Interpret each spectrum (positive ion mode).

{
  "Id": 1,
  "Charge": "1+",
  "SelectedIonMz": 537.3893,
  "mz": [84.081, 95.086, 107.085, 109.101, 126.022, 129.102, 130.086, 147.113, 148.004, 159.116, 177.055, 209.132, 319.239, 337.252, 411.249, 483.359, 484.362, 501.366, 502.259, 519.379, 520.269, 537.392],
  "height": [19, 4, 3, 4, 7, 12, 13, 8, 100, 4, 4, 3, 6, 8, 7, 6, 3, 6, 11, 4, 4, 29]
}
[M+H]+ of C30H52N2O6; probably Lys-CA, CC(CCC(=O)NC(CCCCN)C(=O)O)C1CCC2C3C(O)CC4CC(O)CCC4(C)C3CC(O)C12C or a near isomer. Likely class: Steroids and steroid derivatives. Elutes at 204 s.
Peaks: 537.392 C30H53N2O6+ precursor | 519.379 C30H51N2O5+ loss of H2O | 501.366 C30H49N2O4+ loss of 2 H2O | 483.359 C30H47N2O3+ loss of 3 H2O | 411.249 C21H35N2O6+ | 319.239 C19H31N2O2+ | 177.055 C10H9O3+ | 159.116 C12H15+ | 147.113 C6H15N2O2+ | 130.086 C6H12NO2+ | 129.102 C6H13N2O+ | 84.081 C5H10N+
Structure candidates for C30H52N2O6 [M+H]+, most likely first: Lys-CA, CC(CCC(=O)NC(CCCCN)C(=O)O)C1CCC2C3C(O)CC4CC(O)CCC4(C)C3CC(O)C12C, p=0.30 | other, p=0.70

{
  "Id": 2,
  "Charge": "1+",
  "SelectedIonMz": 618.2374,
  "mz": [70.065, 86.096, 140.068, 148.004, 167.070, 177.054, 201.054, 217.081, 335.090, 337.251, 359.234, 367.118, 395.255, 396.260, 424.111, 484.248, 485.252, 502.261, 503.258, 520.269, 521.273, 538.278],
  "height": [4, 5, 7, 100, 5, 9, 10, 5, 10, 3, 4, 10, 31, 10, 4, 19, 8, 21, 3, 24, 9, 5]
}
Tentatively 3-Sulfocholyltaurine, CC(CCC(=O)NCCS(=O)(=O)O)C1CCC2C3C(O)CC4CC(OS(=O)(=O)O)CCC4(C)C3CC(O)C12C or a related isomer (C26H45NO10S2, [M+Na]+). Likely class: Steroids and steroid derivatives. Elutes at 207 s.
Peaks: 538.278 C26H45NNaO7S+ loss of SO3 | 520.269 C26H43NNaO6S+ loss of H2O4S | 367.118 C16H24NaO6S+ | 201.054 C12H9O3+ | 177.054 C10H9O3+ | 167.070 C9H11O3+ | 140.068 C5H11NNaO2+ | 86.096 C5H12N+
Structure candidates for C26H45NO10S2 [M+Na]+, most likely first: 3-Sulfocholyltaurine, CC(CCC(=O)NCCS(=O)(=O)O)C1CCC2C3C(O)CC4CC(OS(=O)(=O)O)CCC4(C)C3CC(O)C12C, p=0.09 | CC(CCC(=O)NCCS(=O)(=O)O)C1CCC2C3C(OS(=O)(=O)O)CC4CC(O)CCC4(C)C3CC(O)C12C, p=0.09 | CC(CCC(=O)NCCS(=O)(=O)O)C1CCC2C3C(OS(=O)(=O)O)C(O)C4CC(O)CCC4(C)C3CCC12C, p=0.07 | other, p=0.75

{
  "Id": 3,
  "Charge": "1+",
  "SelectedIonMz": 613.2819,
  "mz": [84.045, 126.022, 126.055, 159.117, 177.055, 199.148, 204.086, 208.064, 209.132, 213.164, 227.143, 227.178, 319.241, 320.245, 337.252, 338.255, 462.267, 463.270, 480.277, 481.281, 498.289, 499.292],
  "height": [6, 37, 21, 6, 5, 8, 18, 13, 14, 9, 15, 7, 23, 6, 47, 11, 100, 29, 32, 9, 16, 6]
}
Tentatively 3-Sulfocholyltaurine, CC(CCC(=O)NCCS(=O)(=O)O)C1CCC2C3C(O)CC4CC(OS(=O)(=O)O)CCC4(C)C3CC(O)C12C or a related isomer (C26H45NO10S2, [M+NH4]+). Likely class: Steroids and steroid derivatives. Elutes at 212 s.
Peaks: 498.289 C23H48NO6S2+ | 480.277 C22H42NO10+ | 462.267 C22H40NO9+ | 227.178 C17H23+ | 227.143 C16H19O+ | 213.164 C16H21+ | 208.064 C7H14NO4S+ | 199.148 C15H19+ | 177.055 C10H9O3+ | 159.117 C12H15+ | 126.055 C6H8NO2+ | 126.022 C2H8NO3S+ | 84.045 C4H6NO+
Structure candidates for C26H45NO10S2 [M+NH4]+, most likely first: 3-Sulfocholyltaurine, CC(CCC(=O)NCCS(=O)(=O)O)C1CCC2C3C(O)CC4CC(OS(=O)(=O)O)CCC4(C)C3CC(O)C12C, p=0.23 | CC(CCC(=O)NCCS(=O)(=O)O)C1CCC2C3C(OS(=O)(=O)O)CC4CC(O)CCC4(C)C3CC(O)C12C, p=0.14 | CC(CCC(=O)NCCS(=O)(=O)O)C1CCC2C3C(O)CC4CC(O)CCC4(C)C3CC(OS(=O)(=O)O)C12C (in silico), p=0.03 | other, p=0.60

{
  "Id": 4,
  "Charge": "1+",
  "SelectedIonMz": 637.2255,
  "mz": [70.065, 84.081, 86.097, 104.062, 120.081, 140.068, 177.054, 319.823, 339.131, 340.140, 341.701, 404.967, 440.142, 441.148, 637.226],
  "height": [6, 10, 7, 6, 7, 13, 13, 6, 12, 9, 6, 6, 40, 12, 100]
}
By mass alone: 120.081 C8H10N+, 86.097 C5H12N+, 84.081 C5H10N+, 70.065 C4H8N+. Often a marker: 120.081 (phenylalanine immonium), 86.097 (leucine or isoleucine immonium), 84.081 (lysine or pipecolate immonium); isomers are possible. Elutes at 207 s.

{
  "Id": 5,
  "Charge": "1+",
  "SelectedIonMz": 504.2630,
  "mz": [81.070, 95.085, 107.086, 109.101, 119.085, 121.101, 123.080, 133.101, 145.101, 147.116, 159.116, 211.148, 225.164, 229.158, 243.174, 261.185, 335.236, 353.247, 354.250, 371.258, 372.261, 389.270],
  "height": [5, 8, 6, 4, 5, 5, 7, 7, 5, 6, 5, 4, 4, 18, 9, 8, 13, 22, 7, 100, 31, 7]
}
The ion is C24H42NO8S+. Elutes at 211 s.

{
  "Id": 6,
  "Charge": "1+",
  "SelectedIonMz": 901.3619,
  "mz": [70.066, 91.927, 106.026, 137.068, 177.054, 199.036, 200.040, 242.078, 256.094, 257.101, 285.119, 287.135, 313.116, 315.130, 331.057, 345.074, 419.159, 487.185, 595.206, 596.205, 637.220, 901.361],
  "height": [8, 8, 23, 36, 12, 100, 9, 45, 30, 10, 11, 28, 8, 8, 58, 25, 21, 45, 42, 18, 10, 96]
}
By mass alone: 70.066 C4H8N+. Elutes at 210 s.

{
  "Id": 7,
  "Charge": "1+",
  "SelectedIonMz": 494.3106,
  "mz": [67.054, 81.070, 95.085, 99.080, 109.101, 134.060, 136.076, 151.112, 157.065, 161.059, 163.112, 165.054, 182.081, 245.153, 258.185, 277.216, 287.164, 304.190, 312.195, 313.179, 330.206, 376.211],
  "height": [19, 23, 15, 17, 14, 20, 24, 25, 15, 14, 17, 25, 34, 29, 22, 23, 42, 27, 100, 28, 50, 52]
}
C27H44NO7+; most likely C27H43NO7 as [M+H]+. No structure assigned. Elutes at 215 s.
Peaks: 376.211 C21H30NO5+ | 330.206 C20H28NO3+ | 304.190 C18H26NO3+ | 287.164 C18H23O3+ | 277.216 C18H29O2+ | 258.185 C17H24NO+ | 245.153 C16H21O2+ | 182.081 C9H12NO3+ | 165.054 C9H9O3+ | 163.112 C11H15O+ | 161.059 C10H9O2+ | 157.065 C11H9O+ | 151.112 C10H15O+ | 136.076 C8H10NO+ | 134.060 C8H8NO+ | 109.101 C8H13+ | 99.080 C6H11O+ | 95.085 C7H11+ | 81.070 C6H9+ | 67.054 C5H7+

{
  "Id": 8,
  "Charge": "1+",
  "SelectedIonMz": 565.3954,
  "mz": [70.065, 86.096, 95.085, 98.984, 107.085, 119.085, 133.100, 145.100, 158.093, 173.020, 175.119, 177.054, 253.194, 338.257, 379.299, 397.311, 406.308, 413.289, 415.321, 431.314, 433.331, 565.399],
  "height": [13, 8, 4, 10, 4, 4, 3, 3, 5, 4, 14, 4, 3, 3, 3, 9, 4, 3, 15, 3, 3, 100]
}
Tentatively Arg-CA, CC(CCC(=O)NC(CCCNC(=N)N)C(=O)O)C1CCC2C3C(O)CC4CC(O)CCC4(C)C3CC(O)C12C or a related isomer (C30H52N4O6, [M+H]+). Likely class: Steroids and steroid derivatives. This scan alone may not settle the call. Elutes at 207 s.
Peaks: 565.399 C30H53N4O6+ precursor | 431.314 C27H43O4+ | 415.321 C27H43O3+ | 413.289 C23H41O6+ | 397.311 C27H41O2+ | 379.299 C27H39O+ | 338.257 C19H34N2O3+• | 253.194 C19H25+ | 177.054 C10H9O3+ | 175.119 C6H15N4O2+ | 158.093 C6H12N3O2+ | 145.100 C11H13+ | 133.100 C10H13+ | 119.085 C9H11+ | 107.085 C8H11+ | 95.085 C7H11+ | 86.096 C5H12N+ | 70.065 C4H8N+

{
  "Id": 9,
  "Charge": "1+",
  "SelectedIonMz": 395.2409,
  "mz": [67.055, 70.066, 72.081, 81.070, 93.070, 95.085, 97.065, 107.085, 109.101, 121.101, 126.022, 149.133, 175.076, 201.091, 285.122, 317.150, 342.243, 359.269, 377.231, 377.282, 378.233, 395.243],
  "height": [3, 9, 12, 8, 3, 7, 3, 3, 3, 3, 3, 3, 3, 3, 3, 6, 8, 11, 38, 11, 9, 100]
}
Neutral losses: H2O to 377.231. By mass alone: 149.133 C11H17+, 121.101 C9H13+, 109.101 C8H13+, 107.085 C8H11+, 97.065 C6H9O+, 95.085 C7H11+, 93.070 C7H9+, 81.070 C6H9+, 72.081 C4H10N+, 70.066 C4H8N+, 67.055 C5H7+. Often a marker: 70.066 (proline immonium); isomers are possible. Candidate ion formulas, none certain: C21H32N4NaO2+ (score 0.11, explains 71%). Elutes at 212 s.

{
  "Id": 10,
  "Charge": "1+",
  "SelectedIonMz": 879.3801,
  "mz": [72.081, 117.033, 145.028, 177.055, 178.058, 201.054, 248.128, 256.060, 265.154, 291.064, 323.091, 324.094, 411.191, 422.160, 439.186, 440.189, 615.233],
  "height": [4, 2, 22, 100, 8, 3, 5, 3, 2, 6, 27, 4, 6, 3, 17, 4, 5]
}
C48H55N4O12+; most likely C48H54N4O12 as [M+H]+. No structure assigned. This scan alone may not settle the call. Elutes at 210 s.
Peaks: 615.233 C34H35N2O9+ | 439.186 C24H27N2O6+ | 411.191 C23H27N2O5+ | 291.064 C18H11O4+ | 248.128 C14H18NO3+ | 177.055 C10H9O3+ | 145.028 C9H5O2+

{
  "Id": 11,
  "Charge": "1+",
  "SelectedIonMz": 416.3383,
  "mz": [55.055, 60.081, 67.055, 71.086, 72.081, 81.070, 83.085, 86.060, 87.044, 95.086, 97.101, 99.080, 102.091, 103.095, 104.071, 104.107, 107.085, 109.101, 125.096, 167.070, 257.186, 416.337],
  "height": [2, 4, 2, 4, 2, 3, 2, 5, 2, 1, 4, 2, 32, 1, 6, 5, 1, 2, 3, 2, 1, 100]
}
Best ion formula, uncertain: C23H46NO5+. Elutes at 204 s.
Peaks: 416.337 C23H46NO5+ precursor | 167.070 C9H11O3+ | 125.096 C8H13O+ | 109.101 C8H13+ | 107.085 C8H11+ | 104.107 C5H14NO+ | 104.071 C4H10NO2+ | 102.091 C5H12NO+ | 99.080 C6H11O+ | 97.101 C7H13+ | 95.086 C7H11+ | 87.044 C4H7O2+ | 86.060 C4H8NO+ | 83.085 C6H11+ | 81.070 C6H9+ | 72.081 C4H10N+ | 71.086 C5H11+ | 67.055 C5H7+ | 60.081 C3H10N+ | 55.055 C4H7+

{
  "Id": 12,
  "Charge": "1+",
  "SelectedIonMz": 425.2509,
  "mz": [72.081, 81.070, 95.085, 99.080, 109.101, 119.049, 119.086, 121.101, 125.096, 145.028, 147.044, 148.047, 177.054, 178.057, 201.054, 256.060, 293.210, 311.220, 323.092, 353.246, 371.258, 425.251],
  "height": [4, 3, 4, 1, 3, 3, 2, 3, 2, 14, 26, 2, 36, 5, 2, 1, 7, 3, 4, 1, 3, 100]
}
Best ion formula, uncertain: C21H38NaO7+. Another ion of the same compound would help confirm this. Elutes at 210 s.
Peaks: 425.251 C21H38NaO7+ precursor | 177.054 C10H9O3+ | 147.044 C9H7O2+ | 145.028 C9H5O2+ | 125.096 C8H13O+ | 121.101 C9H13+ | 119.086 C9H11+ | 119.049 C8H7O+ | 109.101 C8H13+ | 95.085 C7H11+ | 81.070 C6H9+

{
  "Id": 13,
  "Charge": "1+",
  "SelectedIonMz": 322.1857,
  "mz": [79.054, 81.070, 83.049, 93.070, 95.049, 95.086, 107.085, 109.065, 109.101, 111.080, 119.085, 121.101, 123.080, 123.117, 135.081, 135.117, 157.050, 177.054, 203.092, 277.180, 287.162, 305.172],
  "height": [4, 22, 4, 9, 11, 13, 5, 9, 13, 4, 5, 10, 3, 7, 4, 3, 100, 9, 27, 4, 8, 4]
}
C14H28NO7+; most likely C14H24O7 as [M+NH4]+. No structure assigned. Elutes at 206 s.
Peaks: 203.092 C9H15O5+ | 177.054 C10H9O3+ | 157.050 C7H9O4+ | 135.081 C9H11O+ | 123.117 C9H15+ | 121.101 C9H13+ | 119.085 C9H11+ | 111.080 C7H11O+ | 109.101 C8H13+ | 109.065 C7H9O+ | 107.085 C8H11+ | 95.086 C7H11+ | 95.049 C6H7O+ | 93.070 C7H9+ | 81.070 C6H9+

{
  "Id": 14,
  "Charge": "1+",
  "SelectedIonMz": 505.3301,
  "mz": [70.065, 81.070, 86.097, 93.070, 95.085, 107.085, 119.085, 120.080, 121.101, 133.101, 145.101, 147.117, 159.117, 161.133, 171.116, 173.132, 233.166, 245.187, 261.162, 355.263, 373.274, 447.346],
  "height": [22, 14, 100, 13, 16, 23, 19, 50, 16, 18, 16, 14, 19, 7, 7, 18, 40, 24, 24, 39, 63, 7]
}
By mass alone: 173.132 C13H17+, 171.116 C13H15+, 161.133 C12H17+, 159.117 C12H15+, 147.117 C11H15+, 145.101 C11H13+, 133.101 C10H13+, 121.101 C9H13+, 120.080 C8H10N+, 119.085 C9H11+, 107.085 C8H11+, 95.085 C7H11+, 93.070 C7H9+, 86.097 C5H12N+, 81.070 C6H9+, 70.065 C4H8N+. Often a marker: 120.080 (phenylalanine immonium), 86.097 (leucine or isoleucine immonium), 70.065 (proline immonium); isomers are possible. Candidate ion formulas, none certain: C25H49N2O6S+ (score 0.22, explains 100%). Elutes at 205 s.

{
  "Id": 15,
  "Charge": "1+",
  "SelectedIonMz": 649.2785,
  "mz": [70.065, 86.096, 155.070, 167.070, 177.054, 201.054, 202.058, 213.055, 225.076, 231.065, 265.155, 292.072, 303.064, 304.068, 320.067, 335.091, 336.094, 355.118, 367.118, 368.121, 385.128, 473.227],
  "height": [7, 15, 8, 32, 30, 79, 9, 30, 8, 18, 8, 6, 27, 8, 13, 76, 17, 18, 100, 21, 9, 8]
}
C35H41N2O10+; most likely C35H40N2O10 as [M+H]+. No structure assigned. Elutes at 209 s.
Peaks: 473.227 C25H33N2O7+ | 385.128 C21H21O7+ | 367.118 C21H19O6+ | 355.118 C20H19O6+ | 335.091 C20H15O5+ | 320.067 C19H12O5+• | 303.064 C19H11O4+ | 265.155 C14H21N2O3+ | 231.065 C13H11O4+ | 225.076 C11H13O5+ | 213.055 C13H9O3+ | 201.054 C12H9O3+ | 177.054 C10H9O3+ | 167.070 C9H11O3+ | 155.070 C8H11O3+ | 86.096 C5H12N+ | 70.065 C4H8N+
Structure candidates for C35H40N2O10 [M+H]+, most likely first: COc1cc(C=CC(=O)NCCCCNC(=O)C=Cc2cc(OC)c3c(c2)C(CO)C(c2cc(OC)c(O)c(OC)c2)O3)ccc1O (in silico), p=0.10 | other, p=0.90

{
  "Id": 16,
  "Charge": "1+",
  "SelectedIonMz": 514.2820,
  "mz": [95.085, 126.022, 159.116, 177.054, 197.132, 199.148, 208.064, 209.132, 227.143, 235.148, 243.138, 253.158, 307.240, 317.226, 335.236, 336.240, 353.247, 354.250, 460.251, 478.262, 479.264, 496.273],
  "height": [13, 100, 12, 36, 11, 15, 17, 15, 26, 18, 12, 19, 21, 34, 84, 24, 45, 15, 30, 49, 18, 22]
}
Tentatively 7-oxo-taurodeoxycholate, CC(CCC(=O)NCCS(=O)(=O)O)C1CCC2C3C(=O)CC4CC(O)CCC4(C)C3CC(O)C12C (C26H43NO7S, [M+H]+). Likely class: Steroids and steroid derivatives. Elutes at 205 s.
Peaks: 496.273 C26H42NO6S+ loss of H2O | 478.262 C26H40NO5S+ loss of 2 H2O | 460.251 C26H38NO4S+ loss of 3 H2O | 353.247 C24H33O2+ | 335.236 C24H31O+ | 317.226 C24H29+ | 307.240 C23H31+ | 253.158 C18H21O+ | 243.138 C16H19O2+ | 235.148 C18H19+ | 227.143 C16H19O+ | 209.132 C16H17+ | 208.064 C7H14NO4S+ | 199.148 C15H19+ | 197.132 C15H17+ | 177.054 C10H9O3+ | 159.116 C12H15+ | 126.022 C2H8NO3S+ | 95.085 C7H11+
Structure candidates for C26H43NO7S [M+H]+, most likely first: 7-oxo-taurodeoxycholate, CC(CCC(=O)NCCS(=O)(=O)O)C1CCC2C3C(=O)CC4CC(O)CCC4(C)C3CC(O)C12C, p=0.52 | other, p=0.48

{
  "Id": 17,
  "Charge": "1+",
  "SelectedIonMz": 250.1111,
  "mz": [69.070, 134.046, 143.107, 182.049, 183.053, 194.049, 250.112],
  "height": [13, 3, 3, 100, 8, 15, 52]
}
Tentatively N-(3-methylbut-2-enyl)-2-methylsulfanyl-7H-purin-6-amine, CSc1nc(NCC=C(C)C)c2[nH]cnc2n1 (C11H15N5S, [M+H]+). Elutes at 215 s.
Peaks: 250.112 C11H16N5S+ precursor | 194.049 C7H8N5S+ loss of C4H8 | 182.049 C6H8N5S+ loss of C5H8 | 69.070 C5H9+
Structure candidates for C11H15N5S [M+H]+, most likely first: N-(3-methylbut-2-enyl)-2-methylsulfanyl-7H-purin-6-amine, CSc1nc(NCC=C(C)C)c2[nH]cnc2n1, p=0.62 | other, p=0.38

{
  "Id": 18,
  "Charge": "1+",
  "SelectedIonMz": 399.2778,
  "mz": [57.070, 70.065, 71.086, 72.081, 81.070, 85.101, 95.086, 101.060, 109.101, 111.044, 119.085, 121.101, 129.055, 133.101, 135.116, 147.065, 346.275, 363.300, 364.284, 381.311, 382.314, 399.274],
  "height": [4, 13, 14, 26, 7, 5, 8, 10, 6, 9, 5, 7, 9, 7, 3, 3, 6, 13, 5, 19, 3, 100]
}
Best ion formula, uncertain: C18H40NO8+. What was isolated is the M+1 isotope of that ion. Elutes at 208 s.

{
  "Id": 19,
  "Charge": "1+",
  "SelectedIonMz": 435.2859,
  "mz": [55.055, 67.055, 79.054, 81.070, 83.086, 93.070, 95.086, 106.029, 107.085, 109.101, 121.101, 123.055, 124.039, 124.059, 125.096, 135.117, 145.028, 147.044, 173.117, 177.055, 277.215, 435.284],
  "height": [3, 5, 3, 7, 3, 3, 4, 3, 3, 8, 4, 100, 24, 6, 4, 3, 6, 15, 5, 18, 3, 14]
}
Best ion formula, uncertain: C24H39N2O5+. This scan alone may not settle the call. Elutes at 206 s.
Peaks: 435.284 C24H39N2O5+ precursor | 177.055 C10H9O3+ | 173.117 C9H17O3+ | 147.044 C9H7O2+ | 145.028 C9H5O2+ | 125.096 C8H13O+ | 124.039 C6H6NO2+ | 123.055 C6H7N2O+ | 109.101 C8H13+ | 95.086 C7H11+ | 81.070 C6H9+ | 67.055 C5H7+

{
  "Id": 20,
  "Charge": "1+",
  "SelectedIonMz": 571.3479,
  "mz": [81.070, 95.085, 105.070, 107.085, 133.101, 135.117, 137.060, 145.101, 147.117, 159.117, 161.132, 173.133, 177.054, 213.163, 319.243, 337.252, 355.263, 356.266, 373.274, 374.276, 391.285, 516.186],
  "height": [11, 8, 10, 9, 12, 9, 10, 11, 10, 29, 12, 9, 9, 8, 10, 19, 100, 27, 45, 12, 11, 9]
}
C30H51O10+; most likely C30H50O10 as [M+H]+. No structure assigned. Some main peaks are unassigned, so the spectrum may be mixed. Elutes at 211 s.

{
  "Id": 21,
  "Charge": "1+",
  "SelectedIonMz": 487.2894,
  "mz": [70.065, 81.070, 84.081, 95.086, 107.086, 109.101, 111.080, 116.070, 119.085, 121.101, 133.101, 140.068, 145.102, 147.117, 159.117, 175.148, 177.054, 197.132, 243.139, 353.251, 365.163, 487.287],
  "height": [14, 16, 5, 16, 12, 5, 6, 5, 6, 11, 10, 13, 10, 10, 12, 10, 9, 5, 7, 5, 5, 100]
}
By mass alone: 159.117 C12H15+, 147.117 C11H15+, 145.102 C11H13+, 133.101 C10H13+, 121.101 C9H13+, 119.085 C9H11+, 116.070 C5H10NO2+, 109.101 C8H13+, 107.086 C8H11+, 95.086 C7H11+, 84.081 C5H10N+, 81.070 C6H9+, 70.065 C4H8N+. Often a marker: 84.081 (lysine or pipecolate immonium), 70.065 (proline immonium); isomers are possible. Elutes at 211 s.

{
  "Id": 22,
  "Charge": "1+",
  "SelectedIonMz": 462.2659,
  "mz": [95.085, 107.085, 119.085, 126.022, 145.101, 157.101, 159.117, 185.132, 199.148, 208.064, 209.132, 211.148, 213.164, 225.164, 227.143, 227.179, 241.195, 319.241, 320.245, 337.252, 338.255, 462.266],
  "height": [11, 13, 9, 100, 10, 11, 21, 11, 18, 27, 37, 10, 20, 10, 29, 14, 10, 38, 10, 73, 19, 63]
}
Best ion formula, uncertain: C26H40NO4S+. May be an in-source fragment. Elutes at 213 s.
Peaks: 462.266 C26H40NO4S+ precursor | 337.252 C24H33O+ | 319.241 C24H31+ | 241.195 C18H25+ | 227.179 C17H23+ | 227.143 C16H19O+ | 225.164 C17H21+ | 213.164 C16H21+ | 211.148 C16H19+ | 209.132 C16H17+ | 208.064 C7H14NO4S+ | 199.148 C15H19+ | 185.132 C14H17+ | 159.117 C12H15+ | 157.101 C12H13+ | 145.101 C11H13+ | 126.022 C2H8NO3S+ | 119.085 C9H11+ | 107.085 C8H11+ | 95.085 C7H11+

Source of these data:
Organism or sample type: Mus musculus
Acquired on: Q Exactive
Material: feces
Strain: C57BL/6N
Method: C18 UHPLC, Q Exactive, positive mode
Dataset: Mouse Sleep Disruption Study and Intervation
